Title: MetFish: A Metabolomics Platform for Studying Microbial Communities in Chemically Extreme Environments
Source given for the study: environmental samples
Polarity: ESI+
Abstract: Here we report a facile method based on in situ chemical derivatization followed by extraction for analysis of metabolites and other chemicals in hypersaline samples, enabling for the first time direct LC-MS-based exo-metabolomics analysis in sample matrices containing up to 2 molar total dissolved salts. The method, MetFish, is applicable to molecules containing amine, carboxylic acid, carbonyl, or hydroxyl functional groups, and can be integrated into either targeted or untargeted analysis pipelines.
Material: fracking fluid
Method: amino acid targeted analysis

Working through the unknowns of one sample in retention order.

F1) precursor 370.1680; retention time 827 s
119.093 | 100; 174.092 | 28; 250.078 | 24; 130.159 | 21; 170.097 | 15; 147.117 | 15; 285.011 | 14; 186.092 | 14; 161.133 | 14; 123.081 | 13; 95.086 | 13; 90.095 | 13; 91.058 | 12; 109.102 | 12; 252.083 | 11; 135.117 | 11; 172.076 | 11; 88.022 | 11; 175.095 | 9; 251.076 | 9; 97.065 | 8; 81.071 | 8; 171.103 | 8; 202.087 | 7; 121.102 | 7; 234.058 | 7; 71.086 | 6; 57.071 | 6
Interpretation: Fragments with one fitting formula: 161.133 C12H17+, 147.117 C11H15+, 135.117 C10H15+, 130.159 C8H20N+, 123.081 C8H11O+, 121.102 C9H13+, 109.102 C8H13+, 97.065 C6H9O+, 95.086 C7H11+, 81.071 C6H9+, 71.086 C5H11+, 57.071 C4H9+. No confident formula. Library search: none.

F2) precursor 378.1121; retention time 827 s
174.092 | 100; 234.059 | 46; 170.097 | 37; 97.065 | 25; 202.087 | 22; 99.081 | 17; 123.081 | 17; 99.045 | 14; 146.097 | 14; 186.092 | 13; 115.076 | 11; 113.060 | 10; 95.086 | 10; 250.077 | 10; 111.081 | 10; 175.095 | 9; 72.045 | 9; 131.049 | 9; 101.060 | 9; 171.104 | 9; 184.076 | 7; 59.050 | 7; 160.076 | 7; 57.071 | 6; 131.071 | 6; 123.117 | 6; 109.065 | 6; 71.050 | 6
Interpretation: Likely formula C17H19N3O5S ([M+H]+, ion C17H20N3O5S+).
Assigned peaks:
  234.059 C12H12NO2S+
  202.087 C12H12NO2+
  186.092 C12H12NO+
  160.076 C10H10NO+
  146.097 C10H12N+
  131.071 C6H11O3+
  131.049 C9H7O+
  123.117 C9H15+
  123.081 C8H11O+
  115.076 C6H11O2+
  113.060 C6H9O2+
  111.081 C7H11O+
  109.065 C7H9O+
  101.060 C5H9O2+
  99.081 C6H11O+
  99.045 C5H7O2+
  97.065 C6H9O+
  95.086 C7H11+
  72.045 C3H6NO+
  71.050 C4H7O+
  59.050 C3H7O+
  57.071 C4H9+

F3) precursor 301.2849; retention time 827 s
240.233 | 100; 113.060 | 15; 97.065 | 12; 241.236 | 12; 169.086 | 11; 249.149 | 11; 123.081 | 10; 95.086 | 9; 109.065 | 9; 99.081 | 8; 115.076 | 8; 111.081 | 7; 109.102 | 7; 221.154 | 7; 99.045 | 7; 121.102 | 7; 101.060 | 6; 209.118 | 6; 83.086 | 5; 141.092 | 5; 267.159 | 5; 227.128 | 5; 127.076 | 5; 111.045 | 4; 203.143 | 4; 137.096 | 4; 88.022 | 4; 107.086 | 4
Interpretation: Ion formula probably C17H37N2O2+.
Assigned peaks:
  240.233 C15H30NO+
  141.092 C8H13O2+
  137.096 C9H13O+
  127.076 C7H11O2+
  123.081 C8H11O+
  121.102 C9H13+
  115.076 C6H11O2+
  113.060 C6H9O2+
  111.081 C7H11O+
  111.045 C6H7O2+
  109.102 C8H13+
  109.065 C7H9O+
  107.086 C8H11+
  101.060 C5H9O2+
  99.081 C6H11O+
  99.045 C5H7O2+
  97.065 C6H9O+
  95.086 C7H11+
  83.086 C6H11+
Chance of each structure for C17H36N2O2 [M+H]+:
  lauramidopropyl dimethylamine oxide, CCCCCCCCCCCC(=O)NCCC[N+](C)(C)[O-], p=0.38
  other, p=0.62

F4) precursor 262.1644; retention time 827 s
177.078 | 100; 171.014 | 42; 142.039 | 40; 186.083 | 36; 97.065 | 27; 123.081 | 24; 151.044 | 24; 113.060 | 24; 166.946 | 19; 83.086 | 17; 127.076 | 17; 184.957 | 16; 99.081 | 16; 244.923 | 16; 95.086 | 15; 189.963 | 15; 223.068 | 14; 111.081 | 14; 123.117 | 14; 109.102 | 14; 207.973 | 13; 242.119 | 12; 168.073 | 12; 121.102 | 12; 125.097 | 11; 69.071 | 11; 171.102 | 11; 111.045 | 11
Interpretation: Fragments with one fitting formula: 127.076 C7H11O2+, 125.097 C8H13O+, 123.117 C9H15+, 121.102 C9H13+, 113.060 C6H9O2+, 111.081 C7H11O+, 109.102 C8H13+, 99.081 C6H11O+, 97.065 C6H9O+, 95.086 C7H11+, 83.086 C6H11+, 69.071 C5H9+. No confident formula. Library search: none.

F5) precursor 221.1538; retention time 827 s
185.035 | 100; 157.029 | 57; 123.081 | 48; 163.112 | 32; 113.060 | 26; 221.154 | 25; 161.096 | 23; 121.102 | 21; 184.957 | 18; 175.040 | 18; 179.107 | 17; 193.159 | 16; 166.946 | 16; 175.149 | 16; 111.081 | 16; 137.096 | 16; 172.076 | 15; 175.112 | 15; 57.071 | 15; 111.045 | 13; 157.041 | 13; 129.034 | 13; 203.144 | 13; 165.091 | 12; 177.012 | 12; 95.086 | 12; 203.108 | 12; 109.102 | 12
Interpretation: The ion is C14H21O2+.
Assigned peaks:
  221.154 C14H21O2+ (precursor)
  203.144 C14H19O+
  193.159 C13H21O+
  179.107 C11H15O2+
  175.149 C13H19+
  175.112 C12H15O+
  165.091 C10H13O2+
  163.112 C11H15O+
  161.096 C11H13O+
  137.096 C9H13O+
  123.081 C8H11O+
  121.102 C9H13+
  113.060 C6H9O2+
  111.081 C7H11O+
  111.045 C6H7O2+
  109.102 C8H13+
  95.086 C7H11+
  57.071 C4H9+

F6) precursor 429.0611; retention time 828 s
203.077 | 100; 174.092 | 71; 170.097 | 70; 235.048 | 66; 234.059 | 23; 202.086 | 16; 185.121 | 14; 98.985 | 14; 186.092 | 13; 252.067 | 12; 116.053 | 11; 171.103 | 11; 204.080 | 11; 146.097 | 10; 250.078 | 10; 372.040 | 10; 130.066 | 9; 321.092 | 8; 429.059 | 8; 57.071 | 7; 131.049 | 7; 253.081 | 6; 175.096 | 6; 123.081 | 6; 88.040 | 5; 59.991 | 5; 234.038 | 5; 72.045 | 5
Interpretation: Fragments with one fitting formula: 146.097 C10H12N+, 130.066 C9H8N+, 123.081 C8H11O+, 88.040 C3H6NO2+, 72.045 C3H6NO+, 57.071 C4H9+. No confident formula. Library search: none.

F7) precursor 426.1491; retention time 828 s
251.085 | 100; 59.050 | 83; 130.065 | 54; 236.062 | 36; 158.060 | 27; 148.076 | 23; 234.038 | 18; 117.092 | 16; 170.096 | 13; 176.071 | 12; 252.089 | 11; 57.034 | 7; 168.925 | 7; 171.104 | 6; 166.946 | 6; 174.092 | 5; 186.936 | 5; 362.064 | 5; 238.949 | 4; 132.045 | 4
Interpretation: Likely formula C22H23N3O4S ([M+H]+, ion C22H24N3O4S+).
Assigned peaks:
  251.085 C12H15N2O2S+
  236.062 C11H12N2O2S+•
  234.038 C15H8NS+
  176.071 C10H10NO2+
  158.060 C10H8NO+
  148.076 C9H10NO+
  132.045 C8H6NO+
  130.065 C9H8N+
  117.092 C6H13O2+
  59.050 C3H7O+
  57.034 C3H5O+

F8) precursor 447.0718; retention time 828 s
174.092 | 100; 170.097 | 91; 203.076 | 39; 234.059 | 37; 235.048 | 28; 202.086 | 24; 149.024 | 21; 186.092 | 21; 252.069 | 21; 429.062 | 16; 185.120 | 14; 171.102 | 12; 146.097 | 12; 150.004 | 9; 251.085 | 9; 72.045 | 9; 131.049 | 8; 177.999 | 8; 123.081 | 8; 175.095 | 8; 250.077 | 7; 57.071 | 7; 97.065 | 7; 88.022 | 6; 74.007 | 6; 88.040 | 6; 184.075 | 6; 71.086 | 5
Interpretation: Precursor loses H2O to 429.062. Fragments with one fitting formula: 146.097 C10H12N+, 123.081 C8H11O+, 97.065 C6H9O+, 88.040 C3H6NO2+, 72.045 C3H6NO+, 57.071 C4H9+. No confident formula. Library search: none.
